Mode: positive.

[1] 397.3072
325.1623 (100), 379.3000 (80), 95.0854 (76, C7H11+), 255.2095 (76), 109.1011 (63, C8H13+), 81.0700 (51, C6H9+), 107.0850 (49, C8H11+), 145.1011 (46, C11H13+), 121.1010 (45, C9H13+), 213.1627 (45), 159.1164 (40, C12H15+), 161.1326 (39, C12H17+), 173.1323 (38, C13H17+), 147.1169 (35, C11H15+), 171.1169 (33, C13H15+), 253.1955 (32, C19H25+), 254.2006 (31), 84.0808 (31, C5H10N+), 185.1322 (30, C14H17+), 253.1398 (28), 135.1169 (26, C10H15+), 189.1638 (26, C14H21+), 205.9028 (25), 98.0956 (24, C6H12N+), 239.1784 (24), 125.9074 (24), 53.9738 (24), 280.9312 (22)
Annotation: Best ion formula, uncertain: C22H41N2O4+. Likely class: Carboxylic acids and derivatives. This scan alone may not settle the call. Eluted at 4.7 min.

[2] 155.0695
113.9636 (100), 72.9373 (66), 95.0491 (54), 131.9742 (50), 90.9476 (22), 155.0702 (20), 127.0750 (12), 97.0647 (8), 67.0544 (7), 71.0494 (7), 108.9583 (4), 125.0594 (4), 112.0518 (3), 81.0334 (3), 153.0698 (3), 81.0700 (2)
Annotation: The ion is C8H11O3+. Some main peaks are unassigned, so the spectrum may be mixed. Eluted at 4.7 min.

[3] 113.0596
55.0183 (100, C3H3O+ loss of C3H6O), 72.9373 (21), 113.0596 (15, C6H9O2+ precursor), 90.9476 (10), 96.0807 (3), 71.9406 (2), 108.9582 (2)
Annotation: Ion C6H9O2+, likely [M+H]+ of C6H8O2; structure open. This scan alone may not settle the call. Eluted at 4.8 min.
Possible structures for C6H8O2 [M+H]+ (probability): 0.15 2-(Methoxymethyl)furan, COCc1ccco1; 0.04 4-methoxy-4H-pyran, COC1C=COC=C1; 0.03 3-methoxy-2-methylfuran, COc1ccoc1C; 0.78 something else

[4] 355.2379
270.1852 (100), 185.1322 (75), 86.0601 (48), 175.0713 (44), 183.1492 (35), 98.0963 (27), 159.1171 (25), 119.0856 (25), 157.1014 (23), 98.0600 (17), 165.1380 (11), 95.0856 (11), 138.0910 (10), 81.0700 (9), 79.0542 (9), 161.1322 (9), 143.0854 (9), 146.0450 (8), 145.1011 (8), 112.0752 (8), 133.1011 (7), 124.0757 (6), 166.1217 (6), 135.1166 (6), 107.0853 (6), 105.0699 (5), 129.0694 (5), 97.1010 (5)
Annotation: Formula candidates: C22H31N2O2+ (90% of fragment height). If right, neutral C22H30N2O2, [M+H]+. Assuming C22H31N2O2+: main product ions: 270.1852 C18H24NO+, 185.1322 C14H17+, 183.1492 C10H19N2O+, 166.1217 C10H16NO+, 165.1380 C10H17N2+, 161.1322 C12H17+, 159.1171 C12H15+, 157.1014 C12H13+, 145.1011 C11H13+, 143.0854 C11H11+, 138.0910 C8H12NO+, 135.1166 C10H15+, 133.1011 C10H13+, 129.0694 C10H9+, 124.0757 C7H10NO+, 119.0856 C9H11+, 112.0752 C6H10NO+, 107.0853 C8H11+, 105.0699 C8H9+, 98.0963 C6H12N+, 98.0600 C5H8NO+, 97.1010 C7H13+, 95.0856 C7H11+, 86.0601 C4H8NO+, 81.0700 C6H9+, 79.0542 C6H7+. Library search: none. Eluted at 4.8 min.

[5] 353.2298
353.2278 (100, C18H34NaO5+ precursor), 81.0700 (15, C6H9+), 95.0854 (11, C7H11+), 157.1012 (11, C12H13+), 159.1172 (10, C12H15+), 183.1178 (8), 107.0854 (8, C8H11+), 271.1681 (8), 147.1167 (7, C11H15+), 253.1590 (7), 91.8672 (7), 171.1164 (6, C13H15+), 119.0854 (6, C9H11+), 335.2346 (6), 133.1009 (6, C10H13+), 185.1316 (6, C14H17+), 76.0507 (6), 211.1477 (5, C16H19+), 121.1013 (5, C9H13+), 225.1646 (5, C17H21+), 91.0545 (5, C7H7+), 109.1005 (5, C8H13+), 135.1170 (5, C10H15+), 143.0853 (5, C11H11+), 197.1317 (4, C15H17+), 145.1013 (4, C11H13+), 105.0699 (4, C8H9+), 93.0703 (4, C7H9+)
Annotation: Best ion formula, uncertain: C18H34NaO5+. This scan alone may not settle the call. Eluted at 4.8 min.

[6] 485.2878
485.2870 (100, C29H41O6+ precursor), 191.1791 (51, C14H23+), 231.1372 (23, C15H19O2+), 121.1011 (20, C9H13+), 203.1793 (19, C15H23+), 95.0855 (17, C7H11+), 187.1484 (17, C14H19+), 109.1011 (15, C8H13+), 163.1482 (15, C12H19+), 135.1164 (13, C10H15+), 189.1641 (13, C14H21+), 147.1165 (12, C11H15+), 159.1168 (12, C12H15+), 107.0854 (11, C8H11+), 217.1954 (10, C16H25+), 145.1015 (10, C11H13+), 185.1328 (10, C14H17+), 161.1322 (9, C12H17+), 105.0698 (9, C8H9+), 133.1012 (8, C10H13+), 81.0699 (8, C6H9+), 123.1165 (7, C9H15+), 173.1323 (7, C13H17+), 175.1475 (7, C13H19+), 131.0853 (7, C10H11+), 55.0545 (7, C4H7+), 259.1318 (7, C16H19O3+), 277.1429 (6, C16H21O4+)
Annotation: The ion is C29H41O6+. This scan alone may not settle the call. Eluted at 4.9 min.

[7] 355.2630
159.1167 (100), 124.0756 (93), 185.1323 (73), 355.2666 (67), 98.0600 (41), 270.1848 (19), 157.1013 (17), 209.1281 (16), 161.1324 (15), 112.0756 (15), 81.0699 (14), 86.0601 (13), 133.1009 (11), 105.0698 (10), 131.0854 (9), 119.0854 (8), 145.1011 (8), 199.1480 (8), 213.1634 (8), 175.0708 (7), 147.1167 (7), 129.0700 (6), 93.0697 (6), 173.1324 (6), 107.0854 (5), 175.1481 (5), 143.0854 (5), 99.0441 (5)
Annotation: Small ions: 173.1324 C13H17+, 161.1324 C12H17+, 159.1167 C12H15+, 157.1013 C12H13+, 147.1167 C11H15+, 145.1011 C11H13+, 143.0854 C11H11+, 133.1009 C10H13+, 131.0854 C10H11+, 129.0700 C10H9+, 124.0756 C7H10NO+, 119.0854 C9H11+, 112.0756 C6H10NO+, 107.0854 C8H11+, 105.0698 C8H9+, 98.0600 C5H8NO+, 93.0697 C7H9+, 86.0601 C4H8NO+, 81.0699 C6H9+. No formula scored well. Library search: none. Eluted at 4.9 min.

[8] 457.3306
457.3323 (100, C29H45O4+ precursor), 109.1012 (29, C8H13+), 177.1637 (28, C13H21+), 107.0855 (25, C8H11+), 95.0854 (25, C7H11+), 121.1012 (24, C9H13+), 411.3078 (24), 81.0699 (22, C6H9+), 145.1008 (20, C11H13+), 119.0853 (18, C9H11+), 147.1167 (18, C11H15+), 219.1375 (17, C14H19O2+), 173.1325 (17, C13H17+), 215.1435 (15, C15H19O+), 439.2357 (14), 135.1166 (14, C10H15+), 93.0695 (14, C7H9+), 149.1326 (14, C11H17+), 187.1486 (14, C14H19+), 133.1014 (14, C10H13+), 189.1639 (13, C14H21+), 159.1166 (12, C12H15+), 173.0954 (11, C12H13O+), 227.1795 (11, C17H23+), 161.1321 (10, C12H17+), 213.1644 (10, C16H21+), 191.1049 (10), 83.0855 (10, C6H11+)
Annotation: Ion C29H45O4+, likely [M+H]+ of C29H44O4; structure open. Eluted at 4.9 min.
Possible structures for C29H44O4 [M+H]+ (probability): 0.10 CC(C)=CCCC1=C2C(CC3(C)C2CC(O)C2C4(C)CCC(O)C(C)C4CCC23C)OC1=O; 0.90 something else

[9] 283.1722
283.1718 (100, C16H27O2S+ precursor), 93.0698 (57, C7H9+), 163.1480 (50, C12H19+), 81.0700 (36, C6H9+), 121.1012 (35, C9H13+), 107.0854 (34, C8H11+), 79.0544 (31, C6H7+), 67.0545 (24, C5H7+), 95.0854 (17, C7H11+), 69.0702 (16, C5H9+), 55.0547 (14, C4H7+), 157.1043 (12, C9H17S+), 91.0541 (11, C7H7+), 119.0856 (10, C9H11+), 109.1012 (9, C8H13+), 123.1164 (9, C9H15+), 139.0751 (8, C8H11O2+), 135.1163 (8, C10H15+), 105.0696 (7, C8H9+), 121.0646 (7, C8H9O+), 161.1320 (7, C12H17+), 145.1012 (7, C11H13+), 135.0805 (7, C9H11O+), 83.0856 (6, C6H11+), 133.1006 (6, C10H13+), 131.0852 (5, C10H11+), 237.1654 (5), 83.0492 (5, C5H7O+)
Annotation: Best ion formula, uncertain: C16H27O2S+. This ion alone may not settle the call. Eluted at 4.9 min.

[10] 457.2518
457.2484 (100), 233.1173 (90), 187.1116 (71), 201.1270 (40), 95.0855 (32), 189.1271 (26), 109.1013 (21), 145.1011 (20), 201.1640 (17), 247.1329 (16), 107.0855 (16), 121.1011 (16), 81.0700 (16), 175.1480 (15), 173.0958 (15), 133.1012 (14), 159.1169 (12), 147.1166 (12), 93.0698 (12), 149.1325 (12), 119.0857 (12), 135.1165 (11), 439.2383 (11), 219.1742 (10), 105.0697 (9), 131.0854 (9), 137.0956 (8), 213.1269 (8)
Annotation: Small ions: 159.1169 C12H15+, 149.1325 C11H17+, 147.1166 C11H15+, 145.1011 C11H13+, 137.0956 C9H13O+, 135.1165 C10H15+, 133.1012 C10H13+, 131.0854 C10H11+, 121.1011 C9H13+, 119.0857 C9H11+, 109.1013 C8H13+, 107.0855 C8H11+, 105.0697 C8H9+, 95.0855 C7H11+, 93.0698 C7H9+, 81.0700 C6H9+. No formula scored well. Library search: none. Eluted at 4.9 min.

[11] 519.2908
280.1023 (100, C10H18NO8+), 238.0923 (40, C8H16NO7+), 174.0759 (31, C7H12NO4+), 262.0916 (24, C10H16NO7+), 220.0810 (19, C8H14NO6+), 157.0497 (14, C7H9O4+), 209.1170 (13, C12H17O3+), 319.1123 (12, C12H19N2O8+), 139.0390 (12, C7H7O3+), 216.0868 (11, C9H14NO5+), 337.1252 (10, C12H21N2O9+), 167.0336 (9, C8H7O4+), 183.1743 (9, C12H23O+), 459.2726 (9), 501.2827 (9), 156.0655 (8, C7H10NO3+), 277.1044 (7), 86.0964 (7, C5H12N+), 240.1954 (7, C14H26NO2+), 202.0719 (7, C8H12NO5+), 97.0281 (7, C5H5O2+), 192.0872 (7, C7H14NO5+), 212.2001 (6, C13H26NO+), 409.6533 (6), 295.1138 (6, C10H19N2O8+), 148.9168 (6), 501.7334 (5), 173.0960 (5, C12H13O+)
Annotation: Best ion formula, uncertain: C24H43N2O10+. Eluted at 5.0 min.

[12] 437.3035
437.3037 (100, C29H41O3+ precursor), 95.0855 (50, C7H11+), 204.1745 (30), 267.2068 (27), 276.1955 (20), 107.0853 (18, C8H11+), 185.1324 (16, C14H17+), 159.1168 (15, C12H15+), 171.1164 (15, C13H15+), 145.1013 (14, C11H13+), 119.0855 (14, C9H11+), 187.1477 (13, C14H19+), 173.1326 (13, C13H17+), 157.1010 (12, C12H13+), 147.1166 (12, C11H15+), 199.1483 (12, C15H19+), 419.2936 (12, C29H39O2+ loss of H2O), 205.1220 (11, C13H17O2+), 339.2274 (11), 121.1009 (10, C9H13+), 161.1320 (10, C12H17+), 81.0701 (9, C6H9+), 227.1793 (8, C17H23+), 133.1007 (8, C10H13+), 143.0857 (7, C11H11+), 225.1634 (7, C17H21+), 213.1637 (7, C16H21+), 131.0853 (7, C10H11+)
Annotation: The ion is C29H41O3+. This scan alone may not settle the call. Eluted at 5.0 min.

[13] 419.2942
419.2940 (100, C29H39O2+ precursor), 161.1320 (23, C12H17+), 95.0856 (21, C7H11+), 171.1165 (19, C13H15+), 121.1012 (16, C9H13+), 237.1632 (13, C18H21+), 109.1009 (12, C8H13+), 223.1480 (10, C17H19+), 107.0854 (10, C8H11+), 135.1168 (10, C10H15+), 185.1325 (10, C14H17+), 235.1689 (9, C15H23O2+), 123.1167 (9, C9H15+), 81.0699 (9, C6H9+), 169.1011 (8, C13H13+), 199.1485 (8, C15H19+), 93.0696 (8, C7H9+), 225.1631 (7, C17H21+), 119.0853 (7, C9H11+), 279.2107 (7, C21H27+), 147.1162 (7, C11H15+), 209.1322 (7, C16H17+), 183.1167 (7, C14H15+), 197.1324 (7, C15H17+), 159.1165 (6, C12H15+), 251.1791 (6, C19H23+), 211.1480 (6, C16H19+), 133.1010 (6, C10H13+)
Annotation: Best ion formula, uncertain: C29H39O2+. This scan alone may not settle the call. Eluted at 5.0 min.

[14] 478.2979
380.3307 (100, C27H42N+ loss of H2O4S), 478.2985 (49, C27H44NO4S+ precursor), 398.3412 (35, C27H44NO+ loss of SO3), 432.2506 (4), 276.2032 (3), 133.1003 (3), 132.1327 (3), 86.0599 (3)
Annotation: Best ion formula, uncertain: C27H44NO4S+. Eluted at 5.0 min.

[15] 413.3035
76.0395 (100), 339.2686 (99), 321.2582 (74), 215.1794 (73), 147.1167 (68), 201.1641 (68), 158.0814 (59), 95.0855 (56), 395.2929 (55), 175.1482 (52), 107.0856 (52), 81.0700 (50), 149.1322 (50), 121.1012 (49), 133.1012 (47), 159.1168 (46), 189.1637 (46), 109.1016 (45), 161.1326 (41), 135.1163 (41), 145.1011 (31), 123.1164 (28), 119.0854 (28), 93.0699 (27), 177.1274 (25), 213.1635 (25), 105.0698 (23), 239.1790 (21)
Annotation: Precursor loses H2O to 395.2929. Small ions: 161.1326 C12H17+, 159.1168 C12H15+, 158.0814 C7H12NO3+, 149.1322 C11H17+, 147.1167 C11H15+, 145.1011 C11H13+, 135.1163 C10H15+, 133.1012 C10H13+, 123.1164 C9H15+, 121.1012 C9H13+, 119.0854 C9H11+, 109.1016 C8H13+, 107.0856 C8H11+, 105.0698 C8H9+, 95.0855 C7H11+, 93.0699 C7H9+, 81.0700 C6H9+, 76.0395 C2H6NO2+. No formula scored well. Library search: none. Eluted at 5.1 min.

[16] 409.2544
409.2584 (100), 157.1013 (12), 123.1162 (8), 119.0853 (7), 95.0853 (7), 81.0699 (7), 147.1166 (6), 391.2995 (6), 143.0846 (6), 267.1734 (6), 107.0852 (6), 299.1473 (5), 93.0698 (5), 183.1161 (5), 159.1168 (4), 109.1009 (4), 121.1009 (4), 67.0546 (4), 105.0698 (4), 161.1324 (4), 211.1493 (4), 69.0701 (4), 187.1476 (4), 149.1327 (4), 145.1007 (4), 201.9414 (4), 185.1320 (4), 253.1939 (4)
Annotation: Small ions: 161.1324 C12H17+, 159.1168 C12H15+, 157.1013 C12H13+, 149.1327 C11H17+, 147.1166 C11H15+, 145.1007 C11H13+, 123.1162 C9H15+, 121.1009 C9H13+, 119.0853 C9H11+, 109.1009 C8H13+, 107.0852 C8H11+, 105.0698 C8H9+, 95.0853 C7H11+, 93.0698 C7H9+, 81.0699 C6H9+, 69.0701 C5H9+, 67.0546 C5H7+. No formula scored well. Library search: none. Eluted at 5.1 min.

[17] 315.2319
315.2314 (100, C21H31O2+ precursor), 85.0648 (22, C5H9O+), 297.2209 (22, C21H29O+ loss of H2O), 279.2106 (12, C21H27+ loss of 2 H2O), 215.1431 (8, C15H19O+), 233.1533 (8, C15H21O2+ loss of C6H10), 223.1487 (7), 149.1323 (7, C11H17+), 135.1163 (7, C10H15+), 95.0855 (6, C7H11+), 255.2101 (6, C19H27+ loss of C2H4O2), 159.1168 (5, C12H15+), 109.1009 (5, C8H13+), 145.1007 (4, C11H13+), 107.0853 (4, C8H11+), 197.1323 (4, C15H17+), 147.1165 (4, C11H15+), 171.1165 (4, C13H15+), 271.2053 (4, C19H27O+ loss of C2H4O), 93.0698 (4, C7H9+), 219.1373 (4, C14H19O2+ loss of C7H12), 133.1010 (4, C10H13+), 81.0698 (4, C6H9+), 173.1322 (4, C13H17+), 205.1221 (4, C13H17O2+), 187.1113 (3, C13H15O+), 175.1116 (3, C12H15O+), 121.1010 (3, C9H13+)
Annotation: [M+H-H2O]+ of C21H32O3; best candidate, uncertain: Alfaxalone, CC(=O)C1CCC2C3CCC4CC(O)CCC4(C)C3C(=O)CC12C. Eluted at 5.1 min.
Possible structures for C21H32O3 [M+H-H2O]+ (probability): 0.69 Alfaxalone, CC(=O)C1CCC2C3CCC4CC(O)CCC4(C)C3C(=O)CC12C; 0.04 CC(=O)C1CCC2C3CCC4(O)CCCCC4(C)C3C(=O)CC12C; 0.04 7alpha-hydroxypregnenolone, CC(=O)C1CCC2C3C(O)C=C4CC(O)CCC4(C)C3CCC12C; 0.04 CC(=O)C1CCC2C3CC4OC45CC(O)CCC5(C)C3CCC12C; 0.03 12-hydroxypregnane-3,20-dione, CC(=O)C1CCC2C3CCC4CC(=O)CCC4(C)C3CC(O)C12C; 0.16 something else

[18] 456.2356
271.2267 (100, C16H31O3+), 88.0392 (54, C3H6NO2+), 106.0498 (30, C3H8NO3+), 155.0103 (30, C3H8O5P+), 109.1011 (21, C8H13+), 95.0854 (15, C7H11+), 351.1929 (13, C16H32O6P+), 97.1011 (9, C7H13+), 98.9841 (9, H4O4P+), 71.0858 (8, C5H11+), 57.0703 (8, C4H9+), 81.0698 (7, C6H9+), 123.1168 (7, C9H15+), 60.0447 (6, C2H6NO+), 173.0202 (6, C3H10O6P+), 284.2244 (5), 284.1746 (5), 83.0855 (5, C6H11+), 107.0853 (4), 147.1171 (4), 110.1043 (4), 283.1693 (3), 85.1010 (3), 67.0546 (3), 190.1663 (3), 367.9267 (3), 119.0855 (3), 69.0702 (3)
Annotation: A weak lead: LPS 13:0, C19H38NO9P, [M+H]+. Eluted at 5.1 min.

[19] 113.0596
55.0183 (100, C3H3O+ loss of C3H6O), 113.0596 (15, C6H9O2+ precursor), 72.9373 (14), 90.9477 (8), 108.9585 (3), 96.0808 (2)
Annotation: The ion is C6H9O2+. This scan alone may not settle the call. Eluted at 5.2 min.
Possible structures for C6H10O3 [M+H-H2O]+ (probability): 0.08 2-hydroxypropyl prop-2-enoate, C=CC(=O)OCC(C)O; 0.03 3-hydroxypropyl prop-2-enoate, C=CC(=O)OCCCO; 0.89 something else

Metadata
Source given for the study: environmental samples
MS platform: Q Exactive
Sample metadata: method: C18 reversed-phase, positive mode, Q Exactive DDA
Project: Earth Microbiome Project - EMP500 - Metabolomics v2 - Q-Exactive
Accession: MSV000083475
